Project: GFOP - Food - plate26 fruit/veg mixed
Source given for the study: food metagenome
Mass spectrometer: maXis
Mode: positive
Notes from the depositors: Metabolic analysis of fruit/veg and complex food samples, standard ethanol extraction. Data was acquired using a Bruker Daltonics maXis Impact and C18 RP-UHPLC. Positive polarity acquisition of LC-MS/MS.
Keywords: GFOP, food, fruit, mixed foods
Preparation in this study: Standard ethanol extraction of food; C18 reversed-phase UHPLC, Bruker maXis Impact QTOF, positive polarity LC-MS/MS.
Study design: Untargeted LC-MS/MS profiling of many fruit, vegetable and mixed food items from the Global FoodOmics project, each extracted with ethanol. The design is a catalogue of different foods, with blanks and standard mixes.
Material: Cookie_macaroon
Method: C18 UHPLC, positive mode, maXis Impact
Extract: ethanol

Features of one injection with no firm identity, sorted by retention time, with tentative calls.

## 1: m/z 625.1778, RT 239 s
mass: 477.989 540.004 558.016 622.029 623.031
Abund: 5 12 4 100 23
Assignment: The ion is C28H33O16+. Some main peaks are unassigned, so the spectrum may be mixed.

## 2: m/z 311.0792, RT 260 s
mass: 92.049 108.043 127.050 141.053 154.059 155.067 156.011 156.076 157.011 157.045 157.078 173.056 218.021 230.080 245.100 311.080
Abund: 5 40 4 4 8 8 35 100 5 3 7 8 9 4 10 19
ion: [C6H6N+ (piece *c1ccc(N)cc1)] [C6H6NO+] [C5H7N2O2+ loss of C7H8N2O2S] [C7H9O3+ loss of C5H6N4OS] [C6H8N3O2+ (piece *Nc1cc(OC)nc(OC)n1)] - [C6H6NO2S+ (piece *S(=O)(=O)c1ccc(N)cc1)] [C6H10N3O2+ (piece *Nc1cc(OC)nc(OC)n1)] - - - - [C6H8N3O4S+ (piece *S(=O)(=O)Nc1cc(OC)nc(OC)n1)] - [C12H13N4O2+ loss of H2O2S] [C12H15N4O4S+ (precursor)]
Assignment: Likely Sulfadimethoxine, COc1cc(NS(=O)(=O)c2ccc(N)cc2)nc(OC)n1 (C12H14N4O4S, [M+H]+). Estimated probability 0.79.
Chance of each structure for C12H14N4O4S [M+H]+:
  Sulfadimethoxine, COc1cc(NS(=O)(=O)c2ccc(N)cc2)nc(OC)n1: 0.79
  sulphamoprine, COc1cc(OC)nc(NS(=O)(=O)c2ccc(N)cc2)n1: 0.09
  Sulfadoxine, COc1ncnc(NS(=O)(=O)c2ccc(N)cc2)c1OC: 0.05
  other: 0.07

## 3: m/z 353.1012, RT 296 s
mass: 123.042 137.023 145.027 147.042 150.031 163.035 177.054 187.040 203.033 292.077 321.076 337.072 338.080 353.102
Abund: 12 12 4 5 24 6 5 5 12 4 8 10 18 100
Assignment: Ranked ion formulas (unconfirmed): C15H22NaO6S+, score 0.08.

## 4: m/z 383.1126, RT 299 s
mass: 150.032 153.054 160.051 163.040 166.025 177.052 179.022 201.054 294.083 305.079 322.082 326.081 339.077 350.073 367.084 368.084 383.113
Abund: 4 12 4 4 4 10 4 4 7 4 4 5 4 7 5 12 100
ion: - [C8H9O3+] - - - [C10H9O3+] - [C12H9O3+ loss of C9H10O4] - [C19H13O4+ loss of C2H6O3] - - - - - - [C21H19O7+ (precursor)]
Assignment: Ion formula probably C21H19O7+. Estimated probability 0.88.
Chance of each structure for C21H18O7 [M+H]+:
  COc1cc(-c2oc3c(ccc4occ(C)c43)c(=O)c2O)cc(OC)c1OC: 0.18
  C=C(C)C1Cc2c(cc3oc(-c4ccc(O)c(O)c4)c(OC)c(=O)c3c2O)O1: 0.10
  other: 0.72

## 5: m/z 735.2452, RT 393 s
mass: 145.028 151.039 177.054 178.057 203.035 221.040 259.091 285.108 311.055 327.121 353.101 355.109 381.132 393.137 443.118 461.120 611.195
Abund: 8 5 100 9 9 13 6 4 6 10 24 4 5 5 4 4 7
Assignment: Ranked ion formulas (unconfirmed): C30H43N2O19+, score 0.27.

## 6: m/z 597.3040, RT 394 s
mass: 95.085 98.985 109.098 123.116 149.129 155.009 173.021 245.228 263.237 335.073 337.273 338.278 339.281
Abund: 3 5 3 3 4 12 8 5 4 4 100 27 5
ion: - - - - - [C3H8O5P+] [C3H10O6P+] - - [C9H20O11P+] [C21H37O3+] - -
Assignment: A weak lead: LPI 18:2, C27H49O12P, [M+H]+. Estimated probability 0.67.

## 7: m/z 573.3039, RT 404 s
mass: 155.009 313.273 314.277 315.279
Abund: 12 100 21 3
ion: [C3H8O5P+] [C19H37O3+] - -
Assignment: Likely the lipid LPI 16:0 (C25H49O12P, [M+H]+). Estimated probability 0.90.

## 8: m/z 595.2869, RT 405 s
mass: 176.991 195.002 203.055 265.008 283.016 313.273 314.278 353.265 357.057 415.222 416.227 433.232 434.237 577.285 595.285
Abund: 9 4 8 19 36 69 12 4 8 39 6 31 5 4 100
ion: [C3H7NaO5P+] [C3H9NaO6P+] [C8H11O6+] - [C6H13NaO9P+] [C19H37O3+] - - [C11H18O11P+] [C19H37NaO6P+ loss of C6H12O6] - - - - [C25H49NaO12P+ (precursor)]
Assignment: Likely the lipid LPI 16:0 (C25H49O12P, [M+Na]+). Estimated probability 0.83.

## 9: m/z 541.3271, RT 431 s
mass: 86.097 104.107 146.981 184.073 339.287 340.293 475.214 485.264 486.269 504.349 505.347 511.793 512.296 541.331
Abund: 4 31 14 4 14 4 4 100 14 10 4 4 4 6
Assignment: Losses from the precursor: C4H8 to 485.264. Low-mass fragments fit 104.107 C5H14NO+.

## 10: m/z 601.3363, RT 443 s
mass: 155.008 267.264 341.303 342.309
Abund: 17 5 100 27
ion: [C3H8O5P+] [C18H35O+] [C21H41O3+] -
Assignment: Likely the lipid LPI 18:0 (C27H53O12P, [M+H]+). Estimated probability 0.77.

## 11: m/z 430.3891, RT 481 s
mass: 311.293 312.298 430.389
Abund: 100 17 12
ion: [C20H39O2+ loss of C5H13NO2] - [C25H52NO4+ (precursor)]
Assignment: [M]+ of C25H52NO4; a weak lead is bis(2-hydroxyethyl)-methyl-(2-octadecanoyloxyethyl)azanium, CCCCCCCCCCCCCCCCCC(=O)OCC[N+](C)(CCO)CCO or something close to it. Estimated probability 0.62.
Chance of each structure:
  bis(2-hydroxyethyl)-methyl-(2-octadecanoyloxyethyl)azanium, CCCCCCCCCCCCCCCCCC(=O)OCC[N+](C)(CCO)CCO as [M]+: 0.62
  2-(2-prop-2-enoxyethoxy)ethyl octadecanoate, C=CCOCCOCCOC(=O)CCCCCCCCCCCCCCCCC as [M+NH4]+: 0.04
  2-[2-[2-(methylamino)ethoxy]ethoxy]ethyl octadecanoate, CCCCCCCCCCCCCCCCCC(=O)OCCOCCOCCNC as [M+H]+: 0.03
  other: 0.31

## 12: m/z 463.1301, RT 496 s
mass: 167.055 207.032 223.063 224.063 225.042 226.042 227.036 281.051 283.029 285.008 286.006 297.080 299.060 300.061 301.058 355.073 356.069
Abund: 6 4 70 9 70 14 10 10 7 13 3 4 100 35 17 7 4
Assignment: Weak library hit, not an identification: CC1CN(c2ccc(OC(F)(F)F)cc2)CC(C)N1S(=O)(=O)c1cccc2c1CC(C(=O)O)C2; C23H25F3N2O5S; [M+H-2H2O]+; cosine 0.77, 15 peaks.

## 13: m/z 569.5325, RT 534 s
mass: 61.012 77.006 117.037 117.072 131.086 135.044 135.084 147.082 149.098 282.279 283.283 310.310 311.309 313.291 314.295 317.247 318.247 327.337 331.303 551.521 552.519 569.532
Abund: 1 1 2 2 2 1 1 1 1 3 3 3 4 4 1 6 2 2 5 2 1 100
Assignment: Losses from the precursor: H2O to 551.521. Low-mass fragments fit 131.086 C10H11+.

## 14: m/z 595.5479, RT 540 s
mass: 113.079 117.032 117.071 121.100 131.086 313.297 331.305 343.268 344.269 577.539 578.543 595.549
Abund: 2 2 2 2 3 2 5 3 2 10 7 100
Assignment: Low-mass fragments fit 131.086 C10H11+. Ranked ion formulas (unconfirmed): C35H71N4O3+, score 0.13.

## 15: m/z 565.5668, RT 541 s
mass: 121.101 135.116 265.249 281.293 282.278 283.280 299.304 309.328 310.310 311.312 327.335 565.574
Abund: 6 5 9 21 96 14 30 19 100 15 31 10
ion: [C9H13+] [C10H15+] [C18H33O+] [C18H37N2+] [C18H36NO+] - [C18H39N2O+] - [C20H40NO+] - [C20H43N2O+] -
Assignment: [M+H]+ of C36H72N2O2; a weak lead is N-[2-(hexadecanoylamino)ethyl]octadecanamide, CCCCCCCCCCCCCCCCCC(=O)NCCNC(=O)CCCCCCCCCCCCCCC or something close to it. Likely class: Fatty Acyls. Estimated probability 0.52.
Chance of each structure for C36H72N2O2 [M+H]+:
  N-[2-(hexadecanoylamino)ethyl]octadecanamide, CCCCCCCCCCCCCCCCCC(=O)NCCNC(=O)CCCCCCCCCCCCCCC: 0.43
  other: 0.57

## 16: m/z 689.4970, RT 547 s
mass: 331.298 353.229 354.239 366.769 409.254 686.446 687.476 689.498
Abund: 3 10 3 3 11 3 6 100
ion: [C23H39O+] - - - - - - [C39H70NaO8+ (precursor)]
Assignment: Ion formula probably C39H70NaO8+.

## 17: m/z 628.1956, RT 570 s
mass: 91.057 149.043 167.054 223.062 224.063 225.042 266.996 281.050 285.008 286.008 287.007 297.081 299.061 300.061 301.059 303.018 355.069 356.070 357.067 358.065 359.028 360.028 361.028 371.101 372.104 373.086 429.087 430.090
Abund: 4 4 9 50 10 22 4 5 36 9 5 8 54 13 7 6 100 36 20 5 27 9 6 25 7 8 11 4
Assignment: Likely siloxane background ion. Estimated probability 0.95.

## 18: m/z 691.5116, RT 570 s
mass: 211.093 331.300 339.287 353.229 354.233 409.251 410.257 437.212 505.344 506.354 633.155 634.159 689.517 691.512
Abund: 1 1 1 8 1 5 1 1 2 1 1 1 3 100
ion: - - - - - [C21H38NaO6+] - [C21H34NaO8+] [C28H50NaO6+ loss of C11H22O2] - - - - [C39H72NaO8+ (precursor)]
Assignment: Ion formula probably C39H72NaO8+.

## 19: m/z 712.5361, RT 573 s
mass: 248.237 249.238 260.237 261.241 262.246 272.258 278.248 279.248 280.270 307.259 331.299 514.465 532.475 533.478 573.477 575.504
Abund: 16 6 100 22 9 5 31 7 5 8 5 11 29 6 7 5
ion: [C17H30N+] - [C18H30N+] - - [C16H34NO2+] [C18H32NO+] - - [C20H35O2+] [C23H39O+] - - - - [C37H67O4+ loss of C3H7NO5]
Assignment: A weak lead: HexCer 34:3;O3, C40H73NO9, [M+H]+. Estimated probability 0.58.
